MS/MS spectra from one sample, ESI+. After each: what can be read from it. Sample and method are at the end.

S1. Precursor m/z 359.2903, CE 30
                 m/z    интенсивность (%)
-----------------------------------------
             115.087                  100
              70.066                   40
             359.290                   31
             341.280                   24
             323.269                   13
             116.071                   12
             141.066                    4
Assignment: Likely 3-hydroxytetradecanoyl ornithine, CCCCCCCCCCCC(O)CC(=O)NC(CCCN)C(=O)O or a close isomer (C19H38N2O4, [M+H]+). Class: Carboxylic acids and derivatives. (p = 0.83).
Peak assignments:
359.290 C19H39N2O4+ precursor
323.269 C19H35N2O2+ loss of 2 H2O
141.066 C6H9N2O2+
116.071 C5H10NO2+
115.087 C5H11N2O+
70.066 C4H8N+
Possible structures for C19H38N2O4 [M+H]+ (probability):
0.83 3-hydroxytetradecanoyl ornithine, CCCCCCCCCCCC(O)CC(=O)NC(CCCN)C(=O)O
0.17 none of these

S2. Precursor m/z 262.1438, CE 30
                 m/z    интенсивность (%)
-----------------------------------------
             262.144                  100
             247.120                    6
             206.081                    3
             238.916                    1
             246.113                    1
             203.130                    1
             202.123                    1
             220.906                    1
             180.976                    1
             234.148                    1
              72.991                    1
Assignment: Composition C15H20NO3+; not identified further.

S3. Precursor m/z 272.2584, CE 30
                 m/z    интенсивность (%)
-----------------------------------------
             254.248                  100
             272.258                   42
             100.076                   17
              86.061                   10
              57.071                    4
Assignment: Ion C16H34NO2+, likely [M+H]+ of C16H33NO2; structure open. (p = 0.81).
Peak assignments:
272.258 C16H34NO2+ precursor
254.248 C16H32NO+ loss of H2O
100.076 C5H10NO+
86.061 C4H8NO+
57.071 C4H9+
Possible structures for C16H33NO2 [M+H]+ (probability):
0.11 CCCCCCCCCCCCN1CCOC(O)C1 (in silico)
0.89 none of these

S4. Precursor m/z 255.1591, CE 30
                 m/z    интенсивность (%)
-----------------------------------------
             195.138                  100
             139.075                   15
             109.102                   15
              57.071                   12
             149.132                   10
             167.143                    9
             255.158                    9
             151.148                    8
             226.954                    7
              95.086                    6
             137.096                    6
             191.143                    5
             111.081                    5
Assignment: Ion C14H23O4+, likely [M+H]+ of C14H22O4; structure open. (p = 0.88).
Peak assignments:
255.158 C14H23O4+ precursor
195.138 C12H19O2+ loss of C2H4O2
191.143 C13H19O+ loss of CH2O2 + H2O
167.143 C11H19O+ loss of C3H4O3
151.148 C11H19+
149.132 C11H17+
139.075 C8H11O2+
137.096 C9H13O+
111.081 C7H11O+
109.102 C8H13+
95.086 C7H11+
57.071 C4H9+

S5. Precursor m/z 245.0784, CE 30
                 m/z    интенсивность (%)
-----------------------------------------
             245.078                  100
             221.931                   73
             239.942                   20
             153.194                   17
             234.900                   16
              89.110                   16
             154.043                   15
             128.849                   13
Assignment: Composition C12H14NaO4+; not identified further. Another ion of the same compound would help confirm this. Much of the strong signal is not assigned to this ion.

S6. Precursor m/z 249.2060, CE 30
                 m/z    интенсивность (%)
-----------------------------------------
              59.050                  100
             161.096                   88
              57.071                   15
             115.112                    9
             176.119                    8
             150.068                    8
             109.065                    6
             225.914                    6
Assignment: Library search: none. No confident formula. Low-mass fragments fit 115.112 C7H15O+.

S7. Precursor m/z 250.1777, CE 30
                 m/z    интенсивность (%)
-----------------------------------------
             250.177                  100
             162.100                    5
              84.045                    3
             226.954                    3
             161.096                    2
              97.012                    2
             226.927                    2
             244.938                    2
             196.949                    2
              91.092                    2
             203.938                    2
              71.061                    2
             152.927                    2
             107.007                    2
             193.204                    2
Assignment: Composition C13H25NNaO2+; not identified further. Another ion of the same compound would help confirm this.

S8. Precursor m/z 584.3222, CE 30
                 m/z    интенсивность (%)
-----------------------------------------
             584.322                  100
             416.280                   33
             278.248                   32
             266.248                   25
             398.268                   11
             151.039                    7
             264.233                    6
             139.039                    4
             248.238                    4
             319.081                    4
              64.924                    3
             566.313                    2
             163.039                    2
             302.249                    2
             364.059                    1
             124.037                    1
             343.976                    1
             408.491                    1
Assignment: Ion C33H46NO8+, likely [M+H]+ of C33H45NO8; structure open.

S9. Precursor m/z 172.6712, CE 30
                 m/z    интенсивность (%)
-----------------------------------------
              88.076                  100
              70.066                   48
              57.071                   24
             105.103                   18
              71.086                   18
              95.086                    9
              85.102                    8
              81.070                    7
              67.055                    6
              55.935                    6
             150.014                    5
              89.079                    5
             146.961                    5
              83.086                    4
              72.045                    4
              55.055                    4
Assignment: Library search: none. No confident formula.

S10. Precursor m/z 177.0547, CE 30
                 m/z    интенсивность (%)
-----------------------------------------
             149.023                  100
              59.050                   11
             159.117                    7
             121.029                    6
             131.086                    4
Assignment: Best ion formula, uncertain: C10H9O3+. May be an in-source fragment. (p = 0.87).
Peak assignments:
149.023 C8H5O3+ loss of C2H4
121.029 C7H5O2+ loss of C3H4O

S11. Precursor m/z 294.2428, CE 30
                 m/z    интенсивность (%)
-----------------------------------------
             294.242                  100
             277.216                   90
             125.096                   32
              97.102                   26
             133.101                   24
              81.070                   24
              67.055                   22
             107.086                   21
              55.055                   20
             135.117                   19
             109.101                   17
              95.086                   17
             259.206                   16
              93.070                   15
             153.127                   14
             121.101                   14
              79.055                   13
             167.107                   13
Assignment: Composition C18H32NO2+; not identified further. (p = 1.00).
Peak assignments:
294.242 C18H32NO2+ precursor
259.206 C18H27O+ loss of H2O + NH3
167.107 C10H15O2+
153.127 C10H17O+
135.117 C10H15+
133.101 C10H13+
125.096 C8H13O+
121.101 C9H13+
109.101 C8H13+
107.086 C8H11+
97.102 C7H13+
95.086 C7H11+
93.070 C7H9+
81.070 C6H9+
79.055 C6H7+
67.055 C5H7+
55.055 C4H7+

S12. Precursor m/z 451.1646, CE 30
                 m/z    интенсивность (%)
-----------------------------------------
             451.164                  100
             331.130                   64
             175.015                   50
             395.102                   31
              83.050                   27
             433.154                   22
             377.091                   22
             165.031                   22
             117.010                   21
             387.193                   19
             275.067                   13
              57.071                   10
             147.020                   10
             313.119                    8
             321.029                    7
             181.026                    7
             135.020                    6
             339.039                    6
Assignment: Best ion formula, uncertain: C19H33O8P2+.

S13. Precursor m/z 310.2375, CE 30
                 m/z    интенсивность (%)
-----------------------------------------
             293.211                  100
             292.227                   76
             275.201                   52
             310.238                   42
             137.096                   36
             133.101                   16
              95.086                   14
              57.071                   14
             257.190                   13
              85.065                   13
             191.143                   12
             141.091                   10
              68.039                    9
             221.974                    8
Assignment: Composition C18H32NO3+; not identified further. (p = 1.00).
Peak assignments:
310.238 C18H32NO3+ precursor
275.201 C18H27O2+ loss of H2O + NH3
257.190 C18H25O+ loss of 2 H2O + NH3
191.143 C13H19O+
141.091 C8H13O2+
137.096 C9H13O+
133.101 C10H13+
95.086 C7H11+
85.065 C5H9O+
57.071 C4H9+

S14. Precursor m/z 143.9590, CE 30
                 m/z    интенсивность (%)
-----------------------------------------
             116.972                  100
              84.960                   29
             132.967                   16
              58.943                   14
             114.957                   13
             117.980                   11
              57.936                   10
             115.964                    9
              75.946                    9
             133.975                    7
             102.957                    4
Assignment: Reads as inorganic or metal-containing ion. (p = 0.80).

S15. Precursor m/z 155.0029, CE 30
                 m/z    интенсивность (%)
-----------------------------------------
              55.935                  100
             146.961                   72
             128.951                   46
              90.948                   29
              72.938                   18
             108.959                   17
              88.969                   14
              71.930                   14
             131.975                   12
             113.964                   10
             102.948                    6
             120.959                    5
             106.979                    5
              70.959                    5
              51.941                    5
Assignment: Reads as inorganic or metal-containing ion. (p = 0.80).

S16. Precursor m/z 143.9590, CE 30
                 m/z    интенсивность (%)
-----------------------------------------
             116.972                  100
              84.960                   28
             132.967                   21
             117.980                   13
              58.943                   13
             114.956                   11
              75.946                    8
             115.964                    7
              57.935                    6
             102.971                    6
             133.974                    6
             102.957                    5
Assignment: Reads as inorganic or metal-containing ion. (p = 0.80).

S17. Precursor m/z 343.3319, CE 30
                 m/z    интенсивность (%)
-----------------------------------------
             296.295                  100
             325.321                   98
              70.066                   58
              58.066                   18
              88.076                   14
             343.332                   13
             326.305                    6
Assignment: Ion C20H43N2O2+, likely [M+H]+ of C20H42N2O2; structure open.

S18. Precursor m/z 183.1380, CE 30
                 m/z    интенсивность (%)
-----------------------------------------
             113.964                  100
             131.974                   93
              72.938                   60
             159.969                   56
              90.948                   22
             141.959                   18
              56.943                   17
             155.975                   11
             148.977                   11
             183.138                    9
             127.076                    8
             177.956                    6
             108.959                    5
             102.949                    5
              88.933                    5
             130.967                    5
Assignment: Best ion formula, uncertain: C11H19O2+. The call may need more than this one scan. Much of the strong signal is not assigned to this ion.

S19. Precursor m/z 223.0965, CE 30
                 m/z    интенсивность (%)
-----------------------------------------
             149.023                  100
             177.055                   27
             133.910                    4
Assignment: [M+H]+ of C12H14O4, probably Diethyl phthalate, CCOC(=O)c1ccccc1C(=O)OCC. Class: Benzene and substituted derivatives. (p = 0.85).
Peak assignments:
177.055 C10H9O3+ loss of C2H6O
149.023 C8H5O3+ loss of C4H10O
Possible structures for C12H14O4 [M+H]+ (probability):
0.85 Diethyl phthalate, CCOC(=O)c1ccccc1C(=O)OCC
0.15 none of these

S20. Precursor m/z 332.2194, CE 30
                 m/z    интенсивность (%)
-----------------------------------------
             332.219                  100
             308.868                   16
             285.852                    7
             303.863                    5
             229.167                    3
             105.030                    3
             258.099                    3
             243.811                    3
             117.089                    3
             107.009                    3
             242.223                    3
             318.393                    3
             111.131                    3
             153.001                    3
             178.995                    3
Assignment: Composition C18H31NNaO3+; not identified further. Another ion of the same compound would help confirm this.

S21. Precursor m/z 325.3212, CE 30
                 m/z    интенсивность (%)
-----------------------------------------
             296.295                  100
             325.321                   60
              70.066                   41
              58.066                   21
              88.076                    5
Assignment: Best ion formula, uncertain: C20H41N2O+.

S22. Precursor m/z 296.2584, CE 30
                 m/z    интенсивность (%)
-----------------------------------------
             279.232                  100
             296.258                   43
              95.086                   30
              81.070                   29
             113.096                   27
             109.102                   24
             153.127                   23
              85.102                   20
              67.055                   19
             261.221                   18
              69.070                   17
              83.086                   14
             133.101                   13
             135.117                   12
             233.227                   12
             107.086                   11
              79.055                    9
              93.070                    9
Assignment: Composition C18H34NO2+; not identified further. (p = 1.00).
Peak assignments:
296.258 C18H34NO2+ precursor
233.227 C17H29+ loss of CH5NO2
153.127 C10H17O+
135.117 C10H15+
133.101 C10H13+
113.096 C7H13O+
109.102 C8H13+
107.086 C8H11+
95.086 C7H11+
93.070 C7H9+
85.102 C6H13+
83.086 C6H11+
81.070 C6H9+
79.055 C6H7+
69.070 C5H9+
67.055 C5H7+

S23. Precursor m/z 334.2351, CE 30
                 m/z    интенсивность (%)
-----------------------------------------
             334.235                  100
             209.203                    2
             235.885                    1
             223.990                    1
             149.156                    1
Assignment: Composition C18H33NNaO3+; not identified further. Another ion of the same compound would help confirm this.

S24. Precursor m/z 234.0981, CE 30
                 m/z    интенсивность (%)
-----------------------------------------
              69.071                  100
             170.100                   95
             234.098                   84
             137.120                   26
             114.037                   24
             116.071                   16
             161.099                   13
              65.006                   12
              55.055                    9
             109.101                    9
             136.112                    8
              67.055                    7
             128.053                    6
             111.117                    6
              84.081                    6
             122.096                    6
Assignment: [M+H]+ of C10H19NOS2, probably 1-isothiocyanato-8-methanesulfinyloctane, C[S+]([O-])CCCCCCCCN=C=S. (p = 0.81).
Peak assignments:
234.098 C10H20NOS2+ precursor
170.100 C9H16NS+ loss of CH4OS
161.099 C8H17OS+ loss of C2H3NS
136.112 C9H14N+ loss of CH6OS2
128.053 C6H10NS+
122.096 C8H12N+
114.037 C5H8NS+
111.117 C8H15+
109.101 C8H13+
84.081 C5H10N+
69.071 C5H9+
67.055 C5H7+
65.006 CH5OS+
55.055 C4H7+
Possible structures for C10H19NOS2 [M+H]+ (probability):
0.81 1-isothiocyanato-8-methanesulfinyloctane, C[S+]([O-])CCCCCCCCN=C=S
0.19 none of these

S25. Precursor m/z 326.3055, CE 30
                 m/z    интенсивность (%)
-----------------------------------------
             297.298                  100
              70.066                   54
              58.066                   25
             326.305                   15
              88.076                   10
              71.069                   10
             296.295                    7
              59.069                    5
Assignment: Best ion formula, uncertain: C20H40NO2+.
